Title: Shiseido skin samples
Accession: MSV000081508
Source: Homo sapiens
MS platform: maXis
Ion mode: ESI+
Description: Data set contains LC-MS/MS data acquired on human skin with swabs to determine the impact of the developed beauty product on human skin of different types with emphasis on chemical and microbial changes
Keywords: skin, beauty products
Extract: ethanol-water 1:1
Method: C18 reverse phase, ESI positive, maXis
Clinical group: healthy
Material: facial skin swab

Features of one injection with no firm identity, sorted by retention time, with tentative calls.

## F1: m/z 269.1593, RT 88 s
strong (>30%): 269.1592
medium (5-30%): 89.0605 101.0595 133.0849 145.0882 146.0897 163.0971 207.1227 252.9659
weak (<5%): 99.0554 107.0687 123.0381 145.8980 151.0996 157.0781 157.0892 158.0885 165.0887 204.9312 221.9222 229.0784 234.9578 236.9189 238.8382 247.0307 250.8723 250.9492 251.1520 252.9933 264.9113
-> The ion is C11H25O7+. A better scan would help confirm this.

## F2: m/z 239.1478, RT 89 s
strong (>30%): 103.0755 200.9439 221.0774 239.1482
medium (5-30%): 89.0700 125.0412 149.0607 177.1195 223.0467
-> Ion formula probably C10H23O6+. A better scan would help confirm this. Much of the strong signal is not assigned to this ion.

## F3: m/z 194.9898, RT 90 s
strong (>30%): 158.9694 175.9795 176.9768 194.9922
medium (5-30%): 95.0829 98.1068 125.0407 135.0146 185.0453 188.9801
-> The ion is C6H4NaO6+. A better scan would help confirm this.

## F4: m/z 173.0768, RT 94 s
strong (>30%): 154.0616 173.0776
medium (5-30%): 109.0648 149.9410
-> Ion formula probably C6H14NaO4+. This ion alone may not settle the call.

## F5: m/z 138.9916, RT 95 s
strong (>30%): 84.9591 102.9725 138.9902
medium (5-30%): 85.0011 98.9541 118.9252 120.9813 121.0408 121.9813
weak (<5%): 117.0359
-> Reads as inorganic or metal-containing ion. A better scan would help confirm this. (p = 0.78)

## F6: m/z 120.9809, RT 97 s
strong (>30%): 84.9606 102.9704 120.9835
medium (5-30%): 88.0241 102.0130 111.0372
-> Neutral losses: H2O to 102.9704, 2 H2O to 84.9606. No formula scored well. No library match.

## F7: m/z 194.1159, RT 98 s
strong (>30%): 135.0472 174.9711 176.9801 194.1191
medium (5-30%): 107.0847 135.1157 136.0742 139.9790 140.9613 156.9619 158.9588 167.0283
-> Ion formula probably C11H16NO2+. A better scan would help confirm this. Much of the strong signal is not assigned to this ion.

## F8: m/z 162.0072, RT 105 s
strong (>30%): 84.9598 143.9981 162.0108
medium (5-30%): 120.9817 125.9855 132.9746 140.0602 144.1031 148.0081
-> Reads as inorganic or metal-containing ion. (p = 0.80)

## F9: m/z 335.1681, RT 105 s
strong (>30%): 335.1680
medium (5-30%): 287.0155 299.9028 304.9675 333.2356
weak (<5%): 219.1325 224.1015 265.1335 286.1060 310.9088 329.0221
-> Ion formula probably C13H28NaO8+. This ion alone may not settle the call.

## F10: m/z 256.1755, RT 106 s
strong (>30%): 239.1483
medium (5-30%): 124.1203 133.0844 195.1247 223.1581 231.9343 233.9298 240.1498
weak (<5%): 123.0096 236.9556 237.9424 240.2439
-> [M+NH4]+ of C10H22O6, probably pentaethylene glycol, OCCOCCOCCOCCOCCO. A better scan would help confirm this. (p = 0.82).
Peak assignments: 239.1483 = C10H23O6+ (loss of NH3) | 195.1247 = C8H19O5+ (loss of C2H7NO) | 133.0844 = C6H13O3+
Ranked candidates for C10H22O6 [M+NH4]+: pentaethylene glycol, OCCOCCOCCOCCOCCO 0.82 | other 0.18

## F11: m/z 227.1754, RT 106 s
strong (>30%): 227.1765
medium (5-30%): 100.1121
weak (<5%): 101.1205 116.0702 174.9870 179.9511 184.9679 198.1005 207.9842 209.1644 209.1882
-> Ion formula probably C12H23N2O2+. (p = 0.71).
Peak assignments: 227.1765 = C12H23N2O2+ precursor | 209.1644 = C12H21N2O+ (loss of H2O) | 116.0702 = C5H10NO2+ | 100.1121 = C6H14N+

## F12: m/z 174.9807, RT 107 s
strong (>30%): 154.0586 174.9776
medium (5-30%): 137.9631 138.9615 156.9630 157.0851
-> Reads as inorganic or metal-containing ion. A better scan would help confirm this. (p = 0.70)

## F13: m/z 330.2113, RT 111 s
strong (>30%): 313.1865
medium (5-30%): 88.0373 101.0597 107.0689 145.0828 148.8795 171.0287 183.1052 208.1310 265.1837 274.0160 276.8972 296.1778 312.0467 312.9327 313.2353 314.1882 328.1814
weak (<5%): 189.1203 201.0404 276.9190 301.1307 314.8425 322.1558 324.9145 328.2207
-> Ion formula probably C13H32NO8+. This ion alone may not settle the call. (p = 0.85).
Peak assignments: 313.1865 = C13H29O8+ (loss of NH3) | 107.0689 = C4H11O3+ | 101.0597 = C5H9O2+

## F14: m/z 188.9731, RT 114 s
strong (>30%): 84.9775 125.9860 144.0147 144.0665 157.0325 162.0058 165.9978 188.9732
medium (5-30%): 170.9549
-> Reads as inorganic or metal-containing ion. A better scan would help confirm this. (p = 0.78)

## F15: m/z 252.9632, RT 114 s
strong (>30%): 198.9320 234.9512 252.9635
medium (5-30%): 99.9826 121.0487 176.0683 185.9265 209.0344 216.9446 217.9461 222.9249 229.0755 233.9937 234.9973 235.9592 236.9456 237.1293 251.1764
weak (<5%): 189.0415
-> Reads as inorganic or metal-containing ion. A better scan would help confirm this. (p = 0.77)
